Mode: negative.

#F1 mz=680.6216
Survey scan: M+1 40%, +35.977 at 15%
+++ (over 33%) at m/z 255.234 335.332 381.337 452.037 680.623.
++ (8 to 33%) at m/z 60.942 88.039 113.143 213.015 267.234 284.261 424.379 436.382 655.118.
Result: Ion formula C42H82NO5-; adduct and structure open. Observed at 12.2 min.

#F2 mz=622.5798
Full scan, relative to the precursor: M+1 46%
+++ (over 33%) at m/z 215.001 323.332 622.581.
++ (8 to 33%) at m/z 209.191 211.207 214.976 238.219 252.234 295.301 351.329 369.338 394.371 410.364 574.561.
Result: Ion formula probably C39H76NO4-. Confidence 0.74. Observed at 12.2 min.
Peaks: 622.581 C39H76NO4- (precursor); 574.561 C38H72NO2- (CH4O2 lost); 410.364 C25H48NO3-; 394.371 C25H48NO2-; 369.338 C23H45O3-; 351.329 C23H43O2-; 323.332 C22H43O-; 295.301 C20H39O-; 252.234 C16H30NO-; 238.219 C15H28NO-; 211.207 C14H27O-; 209.191 C14H25O-

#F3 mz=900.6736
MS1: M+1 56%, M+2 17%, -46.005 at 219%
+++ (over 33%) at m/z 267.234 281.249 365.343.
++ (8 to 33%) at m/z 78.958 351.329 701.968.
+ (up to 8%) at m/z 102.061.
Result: Ion formula probably C50H95NO10P-. A better scan would help confirm this. Confidence 0.69. Observed at 12.3 min.
Peaks: 365.343 C24H45O2-; 351.329 C23H43O2-; 281.249 C18H33O2-; 267.234 C17H31O2-

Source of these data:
Organism or sample type: Danio rerio
Mass spectrometer: Thermo Q Exactive HF-X Orbitrap
Preparation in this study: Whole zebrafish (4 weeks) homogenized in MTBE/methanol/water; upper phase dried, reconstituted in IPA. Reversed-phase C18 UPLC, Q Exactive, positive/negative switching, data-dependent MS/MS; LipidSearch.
Sample: genotype: wild type; material: muscle; time: 4 weeks; method: reversed phase C18, positive/negative switching, lipidomics; chromatography: Reversed phase; ACQUITY UPLC BEH C18 (100 x 2.1mm,1.7um)
Dataset: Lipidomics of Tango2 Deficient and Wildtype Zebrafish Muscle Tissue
